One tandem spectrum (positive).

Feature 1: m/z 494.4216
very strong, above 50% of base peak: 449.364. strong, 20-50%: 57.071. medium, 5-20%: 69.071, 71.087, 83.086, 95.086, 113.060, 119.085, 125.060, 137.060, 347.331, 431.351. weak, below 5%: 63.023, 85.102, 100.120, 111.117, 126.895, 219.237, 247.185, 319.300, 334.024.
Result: Formula candidates: C30H56NO4+ 0.62. If C30H56NO4+: peaks explained: 449.364 C28H49O4+, 347.331 C24H43O+, 319.300 C22H39O+, 137.060 C8H9O2+, 125.060 C7H9O2+, 119.085 C9H11+, 113.060 C6H9O2+, 111.117 C8H15+, 95.086 C7H11+, 85.102 C6H13+, 83.086 C6H11+, 71.087 C5H11+, 69.071 C5H9+, 57.071 C4H9+. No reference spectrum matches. Retention 420 s.

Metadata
Species: Astrotrichilia valiandra
Instrument: Q Exactive
Study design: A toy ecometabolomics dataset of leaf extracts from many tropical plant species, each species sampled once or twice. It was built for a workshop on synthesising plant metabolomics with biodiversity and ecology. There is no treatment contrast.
Run details: method: Q Exactive, reverse phase C18, ESI positive; material: leaves; extract: ethyl acetate (100%)
Data set: sdiv ecometabolomics toydataset
